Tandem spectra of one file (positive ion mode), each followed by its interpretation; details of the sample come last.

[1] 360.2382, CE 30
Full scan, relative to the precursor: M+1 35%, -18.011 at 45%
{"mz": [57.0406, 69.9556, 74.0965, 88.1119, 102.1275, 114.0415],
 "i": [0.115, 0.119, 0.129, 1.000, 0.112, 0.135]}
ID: Ion formula probably C18H34NO6+. (p = 0.62). Retention 20.4 min.
Fragment ions: 74.0965: C4H12N+; 88.1119: C5H14N+; 102.1275: C6H16N+

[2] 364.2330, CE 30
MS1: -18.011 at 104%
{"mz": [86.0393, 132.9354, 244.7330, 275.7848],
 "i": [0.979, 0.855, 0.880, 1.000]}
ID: Ion formula probably C17H34NO7+. Another ion of the same compound would help confirm this. Some main peaks are unassigned, so the spectrum may be mixed. Retention 20.4 min.

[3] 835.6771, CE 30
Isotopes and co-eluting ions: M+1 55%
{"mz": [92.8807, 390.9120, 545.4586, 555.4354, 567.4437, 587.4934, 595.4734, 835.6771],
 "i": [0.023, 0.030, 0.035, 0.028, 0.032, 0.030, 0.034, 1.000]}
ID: Ion formula probably C52H92NaO6+. Another ion of the same compound would help confirm this. Retention 20.4 min.

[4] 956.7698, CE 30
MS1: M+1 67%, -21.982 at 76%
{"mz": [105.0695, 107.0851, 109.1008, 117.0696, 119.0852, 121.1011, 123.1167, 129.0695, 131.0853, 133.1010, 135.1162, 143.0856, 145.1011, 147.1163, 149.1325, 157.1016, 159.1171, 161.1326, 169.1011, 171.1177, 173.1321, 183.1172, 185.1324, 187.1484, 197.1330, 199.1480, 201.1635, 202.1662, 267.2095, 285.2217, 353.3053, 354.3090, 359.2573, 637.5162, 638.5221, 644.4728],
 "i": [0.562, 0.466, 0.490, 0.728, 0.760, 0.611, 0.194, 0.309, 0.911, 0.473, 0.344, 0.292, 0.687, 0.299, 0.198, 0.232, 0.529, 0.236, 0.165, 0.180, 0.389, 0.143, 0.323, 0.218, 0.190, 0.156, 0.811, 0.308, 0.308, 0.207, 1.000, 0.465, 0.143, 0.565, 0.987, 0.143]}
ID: Ion formula probably C60H103NNaO6+. Another ion of the same compound would help confirm this. (p = 0.84). Retention 20.4 min.
Fragment ions: 105.0695: C8H9+; 107.0851: C8H11+; 109.1008: C8H13+; 117.0696: C9H9+; 119.0852: C9H11+; 121.1011: C9H13+; 123.1167: C9H15+; 129.0695: C10H9+; 131.0853: C10H11+; 133.1010: C10H13+; 135.1162: C10H15+; 143.0856: C11H11+; 145.1011: C11H13+; 147.1163: C11H15+; 149.1325: C11H17+; 157.1016: C12H13+; 159.1171: C12H15+; 161.1326: C12H17+; 169.1011: C13H13+; 173.1321: C13H17+; 183.1172: C14H15+; 185.1324: C14H17+; 187.1484: C14H19+; 197.1330: C15H17+; 199.1480: C15H19+; 201.1635: C15H21+; 267.2095: C20H27+; 285.2217: C20H29O+; 353.3053: C22H41O3+; 359.2573: C23H35O3+; 638.5221: C40H71NaO4+•

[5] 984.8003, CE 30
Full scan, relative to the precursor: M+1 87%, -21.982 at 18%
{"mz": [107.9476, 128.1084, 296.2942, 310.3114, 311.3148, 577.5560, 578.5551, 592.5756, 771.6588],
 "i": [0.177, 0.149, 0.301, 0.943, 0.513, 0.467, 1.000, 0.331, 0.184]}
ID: Ion formula probably C62H107NNaO6+. Another ion of the same compound would help confirm this. Retention 20.4 min.

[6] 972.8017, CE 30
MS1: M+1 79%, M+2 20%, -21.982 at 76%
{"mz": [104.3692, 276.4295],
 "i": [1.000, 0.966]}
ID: Ion formula probably C63H106NO6+. A better scan would help confirm this. Some main peaks are unassigned, so the spectrum may be mixed. Retention 20.4 min.

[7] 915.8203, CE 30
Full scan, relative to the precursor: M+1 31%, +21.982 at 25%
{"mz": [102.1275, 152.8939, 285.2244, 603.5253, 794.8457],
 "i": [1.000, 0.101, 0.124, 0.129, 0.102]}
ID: Composition C58H108NO6+; not identified further. What was isolated is the M+1 isotope of that ion. (p = 0.95). Retention 20.4 min.

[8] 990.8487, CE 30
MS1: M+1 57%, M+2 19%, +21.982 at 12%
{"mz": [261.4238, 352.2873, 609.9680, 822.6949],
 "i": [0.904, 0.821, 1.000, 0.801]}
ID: Ion formula probably C64H112NO6+. A better scan would help confirm this. Some main peaks are unassigned, so the spectrum may be mixed. Retention 20.4 min.

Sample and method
Species: Caenorhabditis elegans
Instrument: Thermo Orbitrap ID-X Tribrid
Genotype: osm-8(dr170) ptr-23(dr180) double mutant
Time: day 1 adult
Medium: NGM plates with OP50, 51 mM NaCl
Material: whole worms (day 1 adults)
Method: positive mode lipidomics, C18
Sample: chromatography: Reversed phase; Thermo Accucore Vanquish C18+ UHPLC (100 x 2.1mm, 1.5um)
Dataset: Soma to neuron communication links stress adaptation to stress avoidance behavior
